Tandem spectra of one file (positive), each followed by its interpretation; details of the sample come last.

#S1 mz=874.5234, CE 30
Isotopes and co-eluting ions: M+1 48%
184.0732 999 C5H15NO4P+
185.0773 41
125.0000 26
874.5189 25 C48H77NO11P+ precursor
691.4571 16
268.0616 13
113.9143 13
334.3944 12
Interpretation: Best ion formula, uncertain: C48H77NO11P+. Eluted at 2.8 min.

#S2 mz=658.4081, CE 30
184.0732 999 C5H15NO4P+
133.0860 120
89.0594 105
102.1278 65 C6H16N+
475.3021 46 C21H48O9P+ loss of C13H13N
184.0522 42
177.1120 42
86.0965 41 C5H12N+
345.7968 24
146.9819 20
Interpretation: Tentatively the lipid PS O-28:4 (C34H60NO9P, [M+H]+). The spectrum may be mixed. Eluted at 2.9 min.

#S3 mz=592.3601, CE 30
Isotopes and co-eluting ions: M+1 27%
184.0732 999 C5H15NO4P+
592.3649 70 C29H55NO9P+ precursor
86.0959 34
80.0081 31
476.5687 30
88.9235 28
Interpretation: Likely formula C29H56NO10P ([M+H-H2O]+, ion C29H55NO9P+). Eluted at 2.9 min.

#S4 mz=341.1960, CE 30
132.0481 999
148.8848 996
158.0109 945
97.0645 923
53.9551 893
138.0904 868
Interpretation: Best ion formula, uncertain: C18H29O6+. This scan alone may not settle the call. Much of the strong signal is not assigned to this ion. The spectrum may be mixed. Eluted at 2.8 min.

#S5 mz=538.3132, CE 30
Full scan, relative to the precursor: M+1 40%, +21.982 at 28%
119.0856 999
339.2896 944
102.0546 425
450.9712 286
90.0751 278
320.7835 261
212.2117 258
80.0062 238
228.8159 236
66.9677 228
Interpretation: Low-mass fragments fit 119.0856 C9H11+, 102.0546 C4H8NO2+. Eluted at 2.9 min.

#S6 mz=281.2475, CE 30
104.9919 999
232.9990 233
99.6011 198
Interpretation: Best ion formula, uncertain: C18H33O2+. This scan alone may not settle the call. Much of the strong signal is not assigned to this ion. The spectrum may be mixed. Eluted at 2.9 min.

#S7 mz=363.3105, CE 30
57.0698 999 C4H9+
85.1010 875 C6H13+
89.0598 858
95.0856 850 C7H11+
195.1233 724
109.1010 653 C8H13+
104.9922 567
71.0856 564 C5H11+
81.0698 515 C6H9+
83.0854 463 C6H11+
Interpretation: Tentatively 3,6,9,12-Tetraoxatetracosan-1-ol, CCCCCCCCCCCCOCCOCCOCCOCCO or a related isomer (C20H42O5, [M+H]+). The spectrum may be mixed. Eluted at 2.8 min.
Ranked candidates for C20H42O5 [M+H]+: 3,6,9,12-Tetraoxatetracosan-1-ol, CCCCCCCCCCCCOCCOCCOCCOCCO: 0.61 | none of these: 0.39

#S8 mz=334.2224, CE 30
97.0646 999 C6H9O+
113.0596 908 C6H9O2+
123.0805 514 C8H11O+
131.0698 507 C6H11O3+
69.0697 465 C5H9+
115.0751 455 C6H11O2+
99.0436 433 C5H7O2+
109.0643 398 C7H9O+
101.0598 386 C5H9O2+
111.0808 311 C7H11O+
Interpretation: Likely formula C16H28O6 ([M+NH4]+, ion C16H32NO6+). The spectrum may be mixed. Eluted at 2.9 min.

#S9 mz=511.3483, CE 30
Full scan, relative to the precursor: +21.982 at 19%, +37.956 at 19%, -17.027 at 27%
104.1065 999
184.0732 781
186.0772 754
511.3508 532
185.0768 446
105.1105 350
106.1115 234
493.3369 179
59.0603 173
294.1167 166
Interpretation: Losses from the precursor: H2O to 493.3369. Low-mass fragments fit 104.1065 C5H14NO+, 59.0603 C2H7N2+. Often a marker: 104.1065 (choline); isomers are possible. Eluted at 2.9 min.

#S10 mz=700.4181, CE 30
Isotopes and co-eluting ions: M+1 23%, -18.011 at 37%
184.0732 999 C5H15NO4P+
700.4086 39 C36H63NO10P+ precursor
655.7362 36
185.0758 35
429.2759 30
468.6733 30
262.1968 30
125.9877 28
93.9121 27
Interpretation: Best ion formula, uncertain: C36H63NO10P+. Eluted at 2.8 min.

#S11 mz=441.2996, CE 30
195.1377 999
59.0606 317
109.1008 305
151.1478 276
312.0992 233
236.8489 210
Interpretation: Ranked ion formulas (unconfirmed): C22H42N4O3P+ 0.19. Low-mass fragments fit 151.1478 C11H19+, 109.1008 C8H13+, 59.0606 C2H7N2+. The spectrum may be mixed. Eluted at 2.9 min.

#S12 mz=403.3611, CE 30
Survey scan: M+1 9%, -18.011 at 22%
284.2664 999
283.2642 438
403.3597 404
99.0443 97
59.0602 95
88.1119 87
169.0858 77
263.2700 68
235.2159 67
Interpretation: Best ion formula, uncertain: C23H48NO4+. The selected precursor is its M+1 isotope peak. Eluted at 2.9 min.

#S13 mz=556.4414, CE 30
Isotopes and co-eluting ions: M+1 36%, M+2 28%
119.0852 999 C9H11+
89.0593 83 C4H9O2+
133.0858 68 C6H13O3+
85.1008 53 C6H13+
427.0535 32
299.0336 32
Interpretation: [M+NH4]+ of C28H58O9; probably Octaethylene glycol monododecyl ether, CCCCCCCCCCCCOCCOCCOCCOCCOCCOCCOCCOCCO or a near isomer. Eluted at 2.8 min.
Ranked candidates for C28H58O9 [M+NH4]+: Octaethylene glycol monododecyl ether, CCCCCCCCCCCCOCCOCCOCCOCCOCCOCCOCCOCCO: 0.77 | none of these: 0.23

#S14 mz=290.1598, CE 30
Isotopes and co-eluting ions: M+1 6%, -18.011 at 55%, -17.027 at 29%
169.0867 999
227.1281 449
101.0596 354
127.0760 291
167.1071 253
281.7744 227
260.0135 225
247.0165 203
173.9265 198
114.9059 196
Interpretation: Composition C13H24NO6+; not identified further. This scan alone may not settle the call. Eluted at 2.9 min.

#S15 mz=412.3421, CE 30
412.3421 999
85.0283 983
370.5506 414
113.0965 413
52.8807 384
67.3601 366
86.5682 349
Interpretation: Composition C24H46NO4+; not identified further. This scan alone may not settle the call. The spectrum may be mixed. Eluted at 2.9 min.

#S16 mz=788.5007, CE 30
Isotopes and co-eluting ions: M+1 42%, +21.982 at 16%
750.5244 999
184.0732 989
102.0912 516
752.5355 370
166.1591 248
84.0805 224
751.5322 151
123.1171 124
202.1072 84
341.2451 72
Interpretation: Low-mass fragments fit 166.1591 C11H20N+, 102.0912 C5H12NO+, 84.0805 C5H10N+. Often a marker: 84.0805 (lysine or pipecolate immonium); isomers are possible. Eluted at 2.9 min.

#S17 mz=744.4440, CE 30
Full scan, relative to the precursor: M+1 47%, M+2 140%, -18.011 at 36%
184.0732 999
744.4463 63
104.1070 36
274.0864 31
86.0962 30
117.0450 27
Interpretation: Ranked ion formulas (unconfirmed): C39H67ClNO10+ 0.26; C43H63NNaO8+ 0.11. Eluted at 2.9 min.

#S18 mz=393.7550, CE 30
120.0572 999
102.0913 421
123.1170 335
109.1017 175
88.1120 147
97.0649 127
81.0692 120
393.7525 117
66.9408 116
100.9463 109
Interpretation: Low-mass fragments fit 123.1170 C9H15+, 102.0913 C5H12NO+, 97.0649 C6H9O+, 88.1120 C5H14N+. The spectrum may be mixed. Eluted at 2.9 min.

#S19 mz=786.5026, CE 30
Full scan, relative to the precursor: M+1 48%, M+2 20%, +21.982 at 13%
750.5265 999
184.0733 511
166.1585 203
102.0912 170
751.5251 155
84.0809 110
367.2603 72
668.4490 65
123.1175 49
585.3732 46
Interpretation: Low-mass fragments fit 166.1585 C11H20N+, 102.0912 C5H12NO+, 84.0809 C5H10N+. Eluted at 2.8 min.

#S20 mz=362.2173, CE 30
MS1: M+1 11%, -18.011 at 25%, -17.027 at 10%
99.0442 999 C5H7O2+
97.0647 994 C6H9O+
113.0596 569 C6H9O2+
115.0753 501 C6H11O2+
167.9519 483
111.0804 471 C7H11O+
101.0592 409 C5H9O2+
55.0799 374
Interpretation: Likely formula C17H28O7 ([M+NH4]+, ion C17H32NO7+). Eluted at 2.8 min.
Ranked candidates for C17H28O7 [M+NH4]+: [6-oxo-6-(2-prop-2-enoyloxyethoxy)hexyl] 6-hydroxyhexanoate, C=CC(=O)OCCOC(=O)CCCCCOC(=O)CCCCCO: 0.11 | C=CC(=O)OCCCOC(C1COC(C)(C)O1)C1COC(C)(C)O1: 0.04 | none of these: 0.85

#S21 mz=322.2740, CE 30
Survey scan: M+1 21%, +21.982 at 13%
62.0599 999 C2H8NO+
322.2747 139 C20H36NO2+ precursor
95.0854 127 C7H11+
121.1009 102 C9H13+
261.2212 101 C18H29O+ loss of C2H7NO
81.0697 99 C6H9+
243.2102 96 C18H27+ loss of C2H9NO2
177.1637 84 C13H21+ loss of C7H15NO2
109.1009 74 C8H13+
135.1167 70 C10H15+ loss of C10H21NO2
Interpretation: Tentatively the lipid NAE 18:3 (C20H35NO2, [M+H]+). Eluted at 2.9 min.

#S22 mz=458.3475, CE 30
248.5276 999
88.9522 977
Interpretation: Best ion formula, uncertain: C25H48NO6+. This scan alone may not settle the call. Much of the strong signal is not assigned to this ion. The spectrum may be mixed. Eluted at 2.9 min.

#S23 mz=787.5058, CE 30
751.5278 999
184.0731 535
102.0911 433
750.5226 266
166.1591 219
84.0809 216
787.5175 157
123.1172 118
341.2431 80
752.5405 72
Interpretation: Losses from the precursor: HCl to 751.5278. Low-mass fragments fit 166.1591 C11H20N+, 102.0911 C5H12NO+, 84.0809 C5H10N+. Often a marker: 84.0809 (lysine or pipecolate immonium); isomers are possible. Eluted at 2.9 min.

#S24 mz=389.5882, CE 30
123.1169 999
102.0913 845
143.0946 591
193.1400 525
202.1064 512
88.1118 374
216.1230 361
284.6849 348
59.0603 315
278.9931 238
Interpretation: Low-mass fragments fit 123.1169 C9H15+, 102.0913 C5H12NO+, 88.1118 C5H14N+, 59.0603 C2H7N2+. The spectrum may be mixed. Eluted at 2.8 min.

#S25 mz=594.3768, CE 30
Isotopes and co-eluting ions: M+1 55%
184.0732 999 C5H15NO4P+
594.3806 51 C29H57NO9P+ precursor
185.0775 34
Interpretation: Tentatively the lipid PC 21:1;O (C29H56NO9P, [M+H]+). Eluted at 2.8 min.

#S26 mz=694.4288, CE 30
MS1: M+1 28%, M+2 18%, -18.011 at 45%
184.0732 999 C5H15NO4P+
86.0964 30
185.0772 24
184.0425 17
125.0004 15
644.3810 14
433.2872 13
350.3979 12
119.0018 12
Interpretation: Best ion formula, uncertain: C34H65NO11P+. Another ion of the same compound would help confirm this. Eluted at 2.9 min.

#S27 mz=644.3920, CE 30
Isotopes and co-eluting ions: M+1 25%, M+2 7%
184.0731 999 C5H15NO4P+
88.1121 94 C5H14N+
86.0962 40
644.3887 32 C33H59NO9P+ precursor
104.1063 19
138.1279 17
461.2901 17
185.0757 15
314.1967 14
417.8747 14
Interpretation: Best ion formula, uncertain: C33H59NO9P+. Another ion of the same compound would help confirm this. Eluted at 2.9 min.

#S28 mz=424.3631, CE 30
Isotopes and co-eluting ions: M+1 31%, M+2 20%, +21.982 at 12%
89.0596 999
133.0857 888
71.0854 830 C5H11+
85.1011 725 C6H13+
239.1487 610 C10H23O6+ loss of C12H27N
85.0281 359 C4H5O2+
57.0695 359 C4H9+
95.0852 343 C7H11+
71.9316 340
242.8553 316
Interpretation: Tentatively Laureth-5, CCCCCCCCCCCCOCCOCCOCCOCCOCCO or a related isomer (C22H46O6, [M+NH4]+). Class: Organooxygen compounds. Eluted at 2.8 min.
Ranked candidates for C22H46O6 [M+NH4]+: Laureth-5, CCCCCCCCCCCCOCCOCCOCCOCCOCCO: 0.68 | none of these: 0.32

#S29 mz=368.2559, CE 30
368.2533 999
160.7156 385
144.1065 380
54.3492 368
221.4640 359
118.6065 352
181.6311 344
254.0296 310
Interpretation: Composition C22H35NNaO2+; not identified further. Another ion of the same compound would help confirm this. Much of the strong signal is not assigned to this ion. The spectrum may be mixed. Eluted at 2.8 min.

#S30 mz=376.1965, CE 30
88.1124 999 C5H14N+
99.0432 870 C5H7O2+
123.0807 617 C8H11O+
113.0597 592 C6H9O2+
102.0912 585 C5H12NO+
97.0645 518 C6H9O+
109.1015 504 C8H13+
261.1409 447
197.1902 440 C13H25O+ loss of C4H5NO7
157.0875 433 C11H11N+•
Interpretation: Best ion formula, uncertain: C17H30NO8+. The spectrum may be mixed. Eluted at 2.8 min.

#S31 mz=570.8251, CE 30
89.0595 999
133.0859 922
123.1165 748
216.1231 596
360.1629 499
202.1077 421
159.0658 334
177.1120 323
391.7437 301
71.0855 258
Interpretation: Low-mass fragments fit 159.0658 C8H7N4+, 133.0859 C6H13O3+, 123.1165 C9H15+, 89.0595 C4H9O2+, 71.0855 C5H11+. Often a marker: 133.0859 (polyethylene glycol unit), 89.0595 (polyethylene glycol unit); isomers are possible. The spectrum may be mixed. Eluted at 2.9 min.

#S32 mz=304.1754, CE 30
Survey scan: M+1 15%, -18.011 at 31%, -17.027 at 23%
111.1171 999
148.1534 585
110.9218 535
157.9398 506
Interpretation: Best ion formula, uncertain: C14H26NO6+. Much of the strong signal is not assigned to this ion. Eluted at 2.9 min.

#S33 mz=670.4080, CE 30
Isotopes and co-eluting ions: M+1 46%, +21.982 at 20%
184.0732 999 C5H15NO4P+
670.4049 35 C35H61NO9P+ precursor
86.0965 26
432.4990 19
207.8383 19
86.9661 17
619.9022 17
599.8792 17
269.2083 16
Interpretation: Best ion formula, uncertain: C35H61NO9P+. Eluted at 2.9 min.

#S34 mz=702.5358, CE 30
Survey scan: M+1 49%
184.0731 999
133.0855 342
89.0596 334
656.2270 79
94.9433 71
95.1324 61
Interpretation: Low-mass fragments fit 133.0855 C6H13O3+, 89.0596 C4H9O2+. Often a marker: 133.0855 (polyethylene glycol unit), 89.0596 (polyethylene glycol unit); isomers are possible. Eluted at 2.8 min.

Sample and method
Organism: Caenorhabditis elegans
Acquired on: Thermo Orbitrap ID-X Tribrid
Study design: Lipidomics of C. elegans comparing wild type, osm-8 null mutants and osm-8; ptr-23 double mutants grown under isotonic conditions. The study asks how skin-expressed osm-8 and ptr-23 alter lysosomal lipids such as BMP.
Genotype: wild type
Medium: NGM plates with OP50, 51 mM NaCl
Material: whole worms (day 1 adults)
Method: positive mode lipidomics, C18
Time: day 1 adult
Study: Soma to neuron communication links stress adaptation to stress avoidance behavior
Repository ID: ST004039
